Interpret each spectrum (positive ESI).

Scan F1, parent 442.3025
442.3018 (577, C21H40N5O5+ precursor), 314.6779 (73), 183.1487 (113, C10H19N2O+), 169.0970 (159, C8H13N2O2+), 161.1284 (242, C7H17N2O2+), 144.1013 (115, C7H14NO2+), 141.1021 (247, C7H13N2O+), 86.0962 (277, C5H12N+), 84.0805 (239, C5H10N+), 70.0651 (999, C4H8N+)
Interpretation: Ion formula probably C21H40N5O5+. This ion alone may not settle the call. (p = 0.60). Retention time: 193 s.

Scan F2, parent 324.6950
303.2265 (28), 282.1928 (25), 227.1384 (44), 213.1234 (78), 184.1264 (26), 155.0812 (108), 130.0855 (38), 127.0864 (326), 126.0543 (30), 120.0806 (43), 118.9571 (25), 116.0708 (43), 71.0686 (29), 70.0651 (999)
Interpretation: Low-mass fragments fit 70.0651 C4H8N+. Retention time: 195 s.

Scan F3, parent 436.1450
270.1090 (133, C13H18O6+•), 238.0717 (197, C11H12NO5+), 220.0618 (129), 196.0607 (145, C9H10NO4+), 182.0454 (134, C8H8NO4+), 179.0339 (130, C9H7O4+), 178.0494 (340, C9H8NO3+), 155.0821 (166), 150.0554 (209, C8H8NO2+), 136.0395 (115, C7H6NO2+), 134.0603 (153, C8H8NO+), 127.0870 (235), 91.0687 (217), 70.0651 (999, C4H8N+)
Interpretation: Ion C17H26NO12+, likely [M+H]+ of C17H25NO12; structure open. (p = 0.88). Retention time: 217 s.
Chance of each structure for C17H25NO12 [M+H]+: CC(=O)NC1C(O)CC(O)(C(=O)O)OC1C(OC(C)=O)C(COC(C)=O)OC(C)=O, p=44%; CC(=O)NC1C(OC(C)=O)CC(O)(C(=O)O)OC1C(OC(C)=O)C(O)COC(C)=O, p=12%; CC(=O)NC1C(OC(C)=O)CC(O)(C(=O)O)OC1C(O)C(COC(C)=O)OC(C)=O, p=10%; something else, p=34%

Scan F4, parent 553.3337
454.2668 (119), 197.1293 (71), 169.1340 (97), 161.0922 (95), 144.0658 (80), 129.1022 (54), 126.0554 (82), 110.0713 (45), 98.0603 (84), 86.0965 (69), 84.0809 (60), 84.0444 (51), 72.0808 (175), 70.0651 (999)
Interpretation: Low-mass fragments fit 161.0922 C6H13N2O3+, 144.0658 C6H10NO3+, 129.1022 C6H13N2O+, 98.0603 C5H8NO+, 86.0965 C5H12N+, 84.0809 C5H10N+, 84.0444 C4H6NO+, 72.0808 C4H10N+, 70.0651 C4H8N+. Retention time: 224 s.

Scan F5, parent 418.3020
284.1976 (72), 234.0567 (47), 203.1390 (386, C9H19N2O3+), 185.0917 (61, C8H13N2O3+), 171.1124 (74, C8H15N2O2+), 155.0811 (71, C7H11N2O2+), 143.1175 (122, C7H15N2O+), 127.0864 (118, C6H11N2O+), 114.0553 (54, C5H8NO2+), 98.9844 (47), 87.0999 (51), 86.0963 (999, C5H12N+), 72.0805 (217, C4H10N+), 70.0652 (183, C4H8N+)
Interpretation: Ion formula probably C19H40N5O5+. This ion alone may not settle the call. (p = 0.70). Retention time: 232 s.

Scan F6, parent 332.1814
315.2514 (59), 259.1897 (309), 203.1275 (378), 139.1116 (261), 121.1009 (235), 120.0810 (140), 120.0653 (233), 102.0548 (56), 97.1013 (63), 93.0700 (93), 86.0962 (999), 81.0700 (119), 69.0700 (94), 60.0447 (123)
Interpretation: Low-mass fragments fit 139.1116 C9H15O+, 121.1009 C9H13+, 120.0810 C8H10N+, 120.0653 C4H10NO3+, 102.0548 C4H8NO2+, 97.1013 C7H13+, 93.0700 C7H9+, 86.0962 C5H12N+, 81.0700 C6H9+, 69.0700 C5H9+, 60.0447 C2H6NO+. Retention time: 235 s.

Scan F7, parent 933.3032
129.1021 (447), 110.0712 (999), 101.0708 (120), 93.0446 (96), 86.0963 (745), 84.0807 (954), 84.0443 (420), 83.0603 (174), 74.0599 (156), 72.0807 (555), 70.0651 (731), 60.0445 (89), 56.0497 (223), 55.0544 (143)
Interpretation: Low-mass fragments fit 129.1021 C6H13N2O+, 110.0712 C5H8N3+, 101.0708 C4H9N2O+, 93.0446 C5H5N2+, 86.0963 C5H12N+, 84.0807 C5H10N+, 84.0443 C4H6NO+, 83.0603 C4H7N2+, 74.0599 C3H8NO+, 72.0807 C4H10N+, 70.0651 C4H8N+, 60.0445 C2H6NO+, 56.0497 C3H6N+, 55.0544 C4H7+. Retention time: 247 s.

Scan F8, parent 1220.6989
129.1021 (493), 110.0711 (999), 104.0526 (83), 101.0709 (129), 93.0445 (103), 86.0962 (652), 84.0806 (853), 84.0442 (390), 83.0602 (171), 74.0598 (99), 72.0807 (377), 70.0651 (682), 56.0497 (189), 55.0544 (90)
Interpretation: Low-mass fragments fit 129.1021 C6H13N2O+, 110.0711 C5H8N3+, 101.0709 C4H9N2O+, 93.0445 C5H5N2+, 86.0962 C5H12N+, 84.0806 C5H10N+, 84.0442 C4H6NO+, 83.0602 C4H7N2+, 74.0598 C3H8NO+, 72.0807 C4H10N+, 70.0651 C4H8N+, 56.0497 C3H6N+, 55.0544 C4H7+. Retention time: 249 s.

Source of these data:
Organism: Mus musculus
Mass spectrometer: Q Exactive
Genotype: wild type
Material: kidney
Extract: 70% methanol
Project: BAAT knockout mouse metabolome
